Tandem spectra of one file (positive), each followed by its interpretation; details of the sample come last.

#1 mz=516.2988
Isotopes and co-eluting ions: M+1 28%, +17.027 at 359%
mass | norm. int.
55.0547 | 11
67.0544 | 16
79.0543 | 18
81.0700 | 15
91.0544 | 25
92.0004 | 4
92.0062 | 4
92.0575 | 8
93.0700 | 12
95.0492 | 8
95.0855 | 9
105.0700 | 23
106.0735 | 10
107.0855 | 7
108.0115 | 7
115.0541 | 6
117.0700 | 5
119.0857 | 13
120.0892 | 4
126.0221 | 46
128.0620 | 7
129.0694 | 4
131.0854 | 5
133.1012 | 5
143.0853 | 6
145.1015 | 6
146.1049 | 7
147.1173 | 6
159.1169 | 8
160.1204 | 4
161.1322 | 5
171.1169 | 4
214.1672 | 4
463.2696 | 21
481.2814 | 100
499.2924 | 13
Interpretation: Peaks explained: 126.0221 C2H8NO3S+, 105.0700 C8H9+, 91.0544 C7H7+. Composition C26H46NO7S+; not identified further. Class: Steroids and steroid derivatives. Confidence 0.92. Eluted at 384 s. Collision energy 53.

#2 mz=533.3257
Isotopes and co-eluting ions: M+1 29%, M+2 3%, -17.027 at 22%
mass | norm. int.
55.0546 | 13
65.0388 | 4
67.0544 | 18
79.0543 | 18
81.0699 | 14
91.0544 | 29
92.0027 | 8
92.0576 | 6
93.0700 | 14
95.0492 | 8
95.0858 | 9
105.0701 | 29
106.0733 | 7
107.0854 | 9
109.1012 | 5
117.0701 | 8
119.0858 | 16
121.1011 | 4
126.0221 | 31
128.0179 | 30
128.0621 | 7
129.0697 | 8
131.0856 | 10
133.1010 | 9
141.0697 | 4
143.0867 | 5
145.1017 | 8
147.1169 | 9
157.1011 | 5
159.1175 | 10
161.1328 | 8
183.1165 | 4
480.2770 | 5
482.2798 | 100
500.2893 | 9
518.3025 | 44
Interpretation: Peaks explained: 126.0221 C2H8NO3S+, 105.0701 C8H9+, 91.0544 C7H7+. Ion formula probably C26H49N2O7S+. Confidence 0.53. Eluted at 381 s. Collision energy 53.

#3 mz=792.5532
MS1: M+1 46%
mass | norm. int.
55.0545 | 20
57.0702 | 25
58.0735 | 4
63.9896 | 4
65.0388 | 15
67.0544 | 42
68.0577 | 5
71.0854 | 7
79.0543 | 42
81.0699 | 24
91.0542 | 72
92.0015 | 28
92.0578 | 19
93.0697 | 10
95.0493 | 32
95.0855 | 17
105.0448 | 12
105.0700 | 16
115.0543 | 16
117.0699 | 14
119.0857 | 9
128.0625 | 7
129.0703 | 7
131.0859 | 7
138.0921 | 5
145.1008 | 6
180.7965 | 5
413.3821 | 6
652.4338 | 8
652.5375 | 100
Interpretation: Fragment formulas: 95.0493 C6H7O+, 91.0542 C7H7+, 81.0699 C6H9+, 79.0543 C6H7+, 67.0544 C5H7+, 57.0702 C4H9+. Ion formula probably C45H79NO8P+. Confidence 0.52. Eluted at 397 s. Collision energy 53.

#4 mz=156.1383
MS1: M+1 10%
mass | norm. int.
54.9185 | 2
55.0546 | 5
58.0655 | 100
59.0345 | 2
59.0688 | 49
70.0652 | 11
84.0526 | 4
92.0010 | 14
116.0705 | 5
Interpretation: Main product ions: 70.0652 C4H8N+, 58.0655 C3H8N+. Likely Triacetonamine, CC1(C)CC(=O)CC(C)(C)N1 (C9H17NO, [M+H]+). Class: Piperidines. Confidence 0.86. Eluted at 377 s. Collision energy 53.
Ranked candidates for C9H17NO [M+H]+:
- Triacetonamine, CC1(C)CC(=O)CC(C)(C)N1 (86%)
- not listed (14%)

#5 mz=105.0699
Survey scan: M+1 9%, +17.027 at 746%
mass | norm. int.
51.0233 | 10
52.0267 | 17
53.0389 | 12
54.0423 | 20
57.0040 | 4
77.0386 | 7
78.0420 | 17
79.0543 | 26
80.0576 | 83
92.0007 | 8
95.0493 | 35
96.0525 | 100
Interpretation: Composition C8H9+; not identified further. A better scan would help confirm this. Some main peaks are unassigned, so the spectrum may be mixed. Eluted at 387 s. Collision energy 53.

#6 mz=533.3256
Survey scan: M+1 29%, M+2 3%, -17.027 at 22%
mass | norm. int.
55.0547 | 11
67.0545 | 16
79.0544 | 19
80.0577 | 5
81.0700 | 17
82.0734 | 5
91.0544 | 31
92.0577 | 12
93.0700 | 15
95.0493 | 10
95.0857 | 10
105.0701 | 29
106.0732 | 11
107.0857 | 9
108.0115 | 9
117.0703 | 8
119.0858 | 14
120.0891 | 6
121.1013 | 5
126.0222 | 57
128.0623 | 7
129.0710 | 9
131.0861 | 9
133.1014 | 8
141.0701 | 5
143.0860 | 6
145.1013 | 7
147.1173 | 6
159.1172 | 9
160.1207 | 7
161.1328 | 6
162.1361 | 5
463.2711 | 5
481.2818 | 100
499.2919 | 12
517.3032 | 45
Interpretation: Peaks explained: 126.0222 C2H8NO3S+, 105.0701 C8H9+, 91.0544 C7H7+, 79.0544 C6H7+. Ion formula probably C26H49N2O7S+. Confidence 0.71. Eluted at 380 s. Collision energy 53.

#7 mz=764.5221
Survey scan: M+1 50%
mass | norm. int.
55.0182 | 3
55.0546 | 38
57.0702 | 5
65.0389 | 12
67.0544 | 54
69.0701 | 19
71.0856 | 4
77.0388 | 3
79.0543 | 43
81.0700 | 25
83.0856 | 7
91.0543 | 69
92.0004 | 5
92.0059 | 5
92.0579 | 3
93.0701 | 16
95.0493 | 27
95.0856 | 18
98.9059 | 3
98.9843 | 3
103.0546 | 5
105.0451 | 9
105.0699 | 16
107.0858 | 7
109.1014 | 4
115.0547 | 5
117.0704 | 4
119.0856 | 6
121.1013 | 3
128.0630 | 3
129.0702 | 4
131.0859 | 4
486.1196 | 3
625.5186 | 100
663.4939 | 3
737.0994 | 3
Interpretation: Fragments: 625.5186 C41H69O4+, 91.0543 C7H7+. Ion formula probably C43H75NO8P+. Confidence 0.72. Eluted at 397 s. Collision energy 53.

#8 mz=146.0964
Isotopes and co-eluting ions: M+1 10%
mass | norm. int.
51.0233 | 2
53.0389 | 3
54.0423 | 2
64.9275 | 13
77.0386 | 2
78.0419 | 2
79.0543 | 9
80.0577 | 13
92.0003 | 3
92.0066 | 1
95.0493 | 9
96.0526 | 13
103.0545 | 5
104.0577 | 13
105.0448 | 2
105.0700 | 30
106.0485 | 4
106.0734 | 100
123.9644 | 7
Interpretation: Fragment formulas: 105.0700 C8H9+, 79.0543 C6H7+. Ion formula probably C10H12N+. Some main peaks are unassigned, so the spectrum may be mixed. Eluted at 390 s. Collision energy 53.

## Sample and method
Sample origin: Mus musculus
MS platform: Thermo Q Exactive Orbitrap
Sample: material: duodenum intestinal content; dose: 3 µg per mouse; treatment: intracerebroventricular leptin; time: 4 h after injection; treatment group: Leptin; sample source: Intestinal content
Dataset: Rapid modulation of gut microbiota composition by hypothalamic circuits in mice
